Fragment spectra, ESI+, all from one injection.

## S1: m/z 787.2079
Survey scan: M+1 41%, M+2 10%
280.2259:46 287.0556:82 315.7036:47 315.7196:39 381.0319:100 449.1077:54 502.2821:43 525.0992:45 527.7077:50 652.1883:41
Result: Ion formula probably C37H39O19+. A better scan would help confirm this. Much of the strong signal is not assigned to this ion. It comes off at 45.1 min. Energy setting: 35.

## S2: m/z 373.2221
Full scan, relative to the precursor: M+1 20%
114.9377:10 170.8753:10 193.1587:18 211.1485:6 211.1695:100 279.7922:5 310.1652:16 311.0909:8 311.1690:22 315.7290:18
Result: Ion formula probably C19H33O7+. It comes off at 45.3 min. Energy setting: 35.
Possible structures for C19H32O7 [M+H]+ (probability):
Megastigm-5-en-4-one 9-glucoside, CC1=C(CCC(C)OC2OC(CO)C(O)C(O)C2O)C(C)(C)CCC1=O 0.18
other 0.82
Peak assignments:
211.1695 C13H23O2+
211.1485 C16H19+
193.1587 C13H21O+

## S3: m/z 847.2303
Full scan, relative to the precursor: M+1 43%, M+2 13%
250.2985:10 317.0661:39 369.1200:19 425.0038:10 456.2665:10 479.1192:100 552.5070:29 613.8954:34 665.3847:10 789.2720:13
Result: Ion formula probably C39H43O21+. It comes off at 45.6 min. Energy setting: 35.
Possible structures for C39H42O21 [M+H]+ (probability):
COc1cc(O)c2c(=O)c(OC3OC(CO)C(O)C(O)C3OC3OC(COC(=O)C=Cc4cc(OC)c(O)c(OC)c4)C(O)C(O)C3O)c(-c3ccc(O)c(O)c3)oc2c1 (in silico) 0.08
COc1ccc(-c2oc3cc(O)cc(O)c3c(=O)c2OC2OC(CO)C(O)C(O)C2OC2OC(COC(=O)C=Cc3cc(OC)c(O)c(OC)c3)C(O)C(O)C2O)cc1O (in silico) 0.03
isorhamnetin 3-(6''-(E)-sinapoylsophoroside), COc1cc(-c2oc3cc(O)cc(O)c3c(=O)c2OC2OC(COC(=O)C=Cc3cc(OC)c(O)c(OC)c3)C(O)C(O)C2OC2OC(CO)C(O)C(O)C2O)ccc1O 0.03
other 0.86
Peak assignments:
479.1192 C22H23O12+
425.0038 C9H13O19+
317.0661 C16H13O7+

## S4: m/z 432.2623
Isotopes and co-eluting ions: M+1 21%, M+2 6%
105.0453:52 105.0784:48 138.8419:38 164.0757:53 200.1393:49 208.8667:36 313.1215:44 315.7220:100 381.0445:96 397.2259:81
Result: Mass differences fit H2O + NH3 to 397.2259. It comes off at 45.8 min. Energy setting: 35.

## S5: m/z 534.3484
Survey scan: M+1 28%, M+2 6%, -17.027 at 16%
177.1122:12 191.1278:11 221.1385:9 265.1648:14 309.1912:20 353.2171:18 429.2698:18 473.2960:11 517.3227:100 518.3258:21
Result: Mass differences fit NH3 to 517.3227. It comes off at 46.0 min. Energy setting: 35.

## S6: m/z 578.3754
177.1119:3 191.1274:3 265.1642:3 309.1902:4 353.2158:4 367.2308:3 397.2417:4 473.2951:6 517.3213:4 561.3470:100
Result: Unknown. It comes off at 46.6 min. Energy setting: 35.

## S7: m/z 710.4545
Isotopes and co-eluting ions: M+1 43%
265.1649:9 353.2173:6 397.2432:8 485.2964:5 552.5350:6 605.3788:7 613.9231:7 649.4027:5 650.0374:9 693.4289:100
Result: Formula candidates: C35H65N3NaO10+, score 0.16. Mass differences fit NH3 to 693.4289. It comes off at 48.5 min. Energy setting: 35.

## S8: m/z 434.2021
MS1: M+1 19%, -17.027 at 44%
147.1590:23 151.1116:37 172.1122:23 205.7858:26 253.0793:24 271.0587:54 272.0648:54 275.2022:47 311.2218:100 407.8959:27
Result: No annotation. It comes off at 49.3 min. Energy setting: 35.

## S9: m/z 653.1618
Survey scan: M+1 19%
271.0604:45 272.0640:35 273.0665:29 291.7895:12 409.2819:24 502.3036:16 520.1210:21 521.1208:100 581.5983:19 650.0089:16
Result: Composition C29H31O17+; not identified further. What was isolated is the M+2 isotope of that ion. It comes off at 50.3 min. Energy setting: 35.

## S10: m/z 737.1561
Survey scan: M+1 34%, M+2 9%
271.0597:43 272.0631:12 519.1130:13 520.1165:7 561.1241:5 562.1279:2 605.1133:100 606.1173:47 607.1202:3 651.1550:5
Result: Ion formula probably C32H33O20+. It comes off at 50.6 min. Energy setting: 35.
Peak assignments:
651.1550 C29H31O17+ loss of C3H2O3
605.1133 C27H25O16+
561.1241 C26H25O14+
519.1130 C24H23O13+
271.0597 C15H11O5+

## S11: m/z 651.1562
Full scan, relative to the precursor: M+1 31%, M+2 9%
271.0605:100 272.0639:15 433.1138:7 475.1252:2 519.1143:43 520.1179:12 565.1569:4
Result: Composition C29H31O17+; not identified further. A better scan would help confirm this. It comes off at 50.9 min. Energy setting: 35.
Peak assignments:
565.1569 C26H29O14+ loss of C3H2O3
519.1143 C24H23O13+
433.1138 C21H21O10+
271.0605 C15H11O5+

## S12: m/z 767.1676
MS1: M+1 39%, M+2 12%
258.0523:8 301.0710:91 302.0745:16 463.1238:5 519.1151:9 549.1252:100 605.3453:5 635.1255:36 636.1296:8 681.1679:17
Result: Mass differences fit C3H2O3 to 681.1679, C5H8O4 to 635.1255. It comes off at 51.0 min. Energy setting: 35.

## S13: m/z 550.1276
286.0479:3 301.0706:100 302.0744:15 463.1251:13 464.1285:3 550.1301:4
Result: [M+H]+ of C25H24O14; probably Chrysoeriol 7-O-(6''-malonyl-glucoside), COc1cc(-c2cc(=O)c3c(O)cc(OC4OC(COC(=O)CC(=O)O)C(O)C(O)C4O)cc3o2)ccc1O or a near isomer. What was isolated is the M+1 isotope of that ion. It comes off at 51.2 min. Energy setting: 35.

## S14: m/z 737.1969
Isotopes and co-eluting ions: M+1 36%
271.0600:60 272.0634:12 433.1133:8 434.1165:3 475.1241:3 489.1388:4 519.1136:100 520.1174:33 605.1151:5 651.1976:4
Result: Formula candidates: C39H33N2O13+, score 0.33. It comes off at 51.3 min. Energy setting: 35.

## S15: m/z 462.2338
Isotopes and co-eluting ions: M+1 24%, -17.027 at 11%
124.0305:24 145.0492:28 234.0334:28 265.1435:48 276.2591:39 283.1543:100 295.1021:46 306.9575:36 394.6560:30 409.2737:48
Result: Ion formula probably C21H36NO10+. Much of the strong signal is not assigned to this ion. It comes off at 51.3 min. Energy setting: 35.

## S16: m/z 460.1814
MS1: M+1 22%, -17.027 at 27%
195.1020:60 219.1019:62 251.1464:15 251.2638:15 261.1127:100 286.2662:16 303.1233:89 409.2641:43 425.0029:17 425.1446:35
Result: Ion formula probably C20H30NO11+. It comes off at 52.1 min. Energy setting: 35.
Peak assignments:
425.1446 C20H25O10+ loss of H2O + NH3
303.1233 C17H19O5+
261.1127 C15H17O4+
219.1019 C13H15O3+
195.1020 C11H15O3+

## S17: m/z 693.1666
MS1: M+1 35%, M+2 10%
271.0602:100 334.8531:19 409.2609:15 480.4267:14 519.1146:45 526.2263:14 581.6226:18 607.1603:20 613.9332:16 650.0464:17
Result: Ion formula probably C31H33O18+. It comes off at 52.4 min. Energy setting: 35.

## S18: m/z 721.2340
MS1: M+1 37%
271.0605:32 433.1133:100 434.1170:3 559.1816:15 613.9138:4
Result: Ion formula probably C34H41O17+. It comes off at 52.7 min. Energy setting: 35.
Peak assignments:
559.1816 C28H31O12+
433.1133 C21H21O10+
271.0605 C15H11O5+

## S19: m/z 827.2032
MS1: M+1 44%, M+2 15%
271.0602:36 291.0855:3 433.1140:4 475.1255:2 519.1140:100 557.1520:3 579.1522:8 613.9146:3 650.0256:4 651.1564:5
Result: Likely formula C39H38O20 ([M+H]+, ion C39H39O20+). It comes off at 52.9 min. Energy setting: 35.
Possible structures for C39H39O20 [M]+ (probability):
Monodemalonylmonardaein, O=C(O)CC(=O)OCC1OC(Oc2cc(O)cc3[o+]c(-c4ccc(O)cc4)c(OC4OC(COC(=O)C=Cc5ccc(O)cc5)C(O)C(O)C4O)cc23)C(O)C(O)C1O 0.10
other 0.90
Peak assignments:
651.1564 C29H31O17+
579.1522 C30H27O12+
519.1140 C24H23O13+
433.1140 C21H21O10+
271.0602 C15H11O5+

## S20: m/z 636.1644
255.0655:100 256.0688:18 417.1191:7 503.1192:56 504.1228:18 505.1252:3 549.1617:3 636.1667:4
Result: Ion formula probably C29H31O16+. What was isolated is the M+1 isotope of that ion. It comes off at 53.8 min. Energy setting: 35.

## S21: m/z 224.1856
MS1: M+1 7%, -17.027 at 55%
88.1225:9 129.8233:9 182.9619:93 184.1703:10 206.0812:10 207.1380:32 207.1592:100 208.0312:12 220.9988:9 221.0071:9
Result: Ion formula probably C10H26NO4+. Much of the strong signal is not assigned to this ion. It comes off at 53.9 min. Energy setting: 35.

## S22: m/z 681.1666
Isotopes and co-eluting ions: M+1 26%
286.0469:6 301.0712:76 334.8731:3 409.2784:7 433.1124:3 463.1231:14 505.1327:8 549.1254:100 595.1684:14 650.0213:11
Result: Likely formula C30H32O18 ([M+H]+, ion C30H33O18+). It comes off at 54.2 min. Energy setting: 35.
Peak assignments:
595.1684 C27H31O15+ loss of C3H2O3
549.1254 C25H25O14+
505.1327 C24H25O12+
463.1231 C22H23O11+
301.0712 C16H13O6+

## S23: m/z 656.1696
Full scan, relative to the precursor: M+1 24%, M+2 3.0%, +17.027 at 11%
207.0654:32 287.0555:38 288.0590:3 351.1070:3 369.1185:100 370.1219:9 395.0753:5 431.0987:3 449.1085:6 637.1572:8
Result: Ion formula probably C32H31O15+. What was isolated is the M+1 isotope of that ion. It comes off at 54.4 min. Energy setting: 35.

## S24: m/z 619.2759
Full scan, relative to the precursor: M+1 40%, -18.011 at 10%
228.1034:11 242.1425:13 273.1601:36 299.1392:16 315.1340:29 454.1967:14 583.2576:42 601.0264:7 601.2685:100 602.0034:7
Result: Ion formula probably C33H39N4O8+. Likely class: Tetrapyrroles and derivatives. It comes off at 55.4 min. Energy setting: 35.
Possible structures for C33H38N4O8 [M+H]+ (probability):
CC1=C(CCC(=O)O)C(=Cc2[nH]c(C=c3[nH]c(=CC4=NC(=O)C(C(C)O)=C4C)c(C(C)O)c3C)c(C)c2CCC(=O)O)NC1=O 0.29
CC(=O)C1=C(C)C(=O)NC1=Cc1[nH]c(Cc2[nH]c(C=C3NC(=O)C(C)=C3C(C)=O)c(C)c2CCC(O)O)c(CCC(=O)O)c1C 0.12
other 0.59
Peak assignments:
601.2685 C33H37N4O7+ loss of H2O
583.2576 C33H35N4O6+ loss of 2 H2O
454.1967 C24H28N3O6+
315.1340 C17H19N2O4+
299.1392 C17H19N2O3+
273.1601 C16H21N2O2+
242.1425 C15H18N2O+•

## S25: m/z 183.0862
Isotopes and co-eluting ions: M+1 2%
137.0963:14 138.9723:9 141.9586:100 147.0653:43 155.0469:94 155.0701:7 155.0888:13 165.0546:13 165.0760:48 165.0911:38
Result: Composition C6H15O6+; not identified further. Much of the strong signal is not assigned to this ion. It comes off at 55.7 min. Energy setting: 35.

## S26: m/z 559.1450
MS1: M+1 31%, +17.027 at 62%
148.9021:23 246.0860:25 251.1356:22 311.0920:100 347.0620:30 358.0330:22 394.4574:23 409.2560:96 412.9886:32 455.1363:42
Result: Ion formula probably C27H27O13+. Much of the strong signal is not assigned to this ion. It comes off at 55.9 min. Energy setting: 35.

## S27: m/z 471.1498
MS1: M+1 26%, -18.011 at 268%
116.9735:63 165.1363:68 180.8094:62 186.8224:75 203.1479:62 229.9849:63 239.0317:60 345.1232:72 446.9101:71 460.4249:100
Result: Composition C21H27O12+; not identified further. This ion alone may not settle the call. Much of the strong signal is not assigned to this ion. It comes off at 56.6 min. Energy setting: 35.

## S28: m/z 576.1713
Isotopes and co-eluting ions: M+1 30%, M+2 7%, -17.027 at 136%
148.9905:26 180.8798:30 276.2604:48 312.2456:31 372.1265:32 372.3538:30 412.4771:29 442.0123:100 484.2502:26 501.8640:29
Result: Ion formula probably C27H30NO13+. This ion alone may not settle the call. Much of the strong signal is not assigned to this ion. It comes off at 57.1 min. Energy setting: 35.

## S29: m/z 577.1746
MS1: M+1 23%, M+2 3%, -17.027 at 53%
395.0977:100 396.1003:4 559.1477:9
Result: Formula candidates: C28H33O11S+, score 0.12. It comes off at 57.6 min. Energy setting: 35.

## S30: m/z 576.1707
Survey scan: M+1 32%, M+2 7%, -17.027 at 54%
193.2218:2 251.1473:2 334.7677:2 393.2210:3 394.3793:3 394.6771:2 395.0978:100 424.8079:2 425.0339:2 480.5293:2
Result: Formula candidates: C27H30NO13+, score 0.35. It comes off at 57.9 min. Energy setting: 35.

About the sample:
Listed for the study as a whole: Petroselinum crispum, blank sample
Acquired on: LTQ-FT (Thermo Fisher Scientific)
Sample: cultivar: Paramount; tissue: shoot; organism: Petroselinum crispum
Dataset: LC-MS analysis of parsley
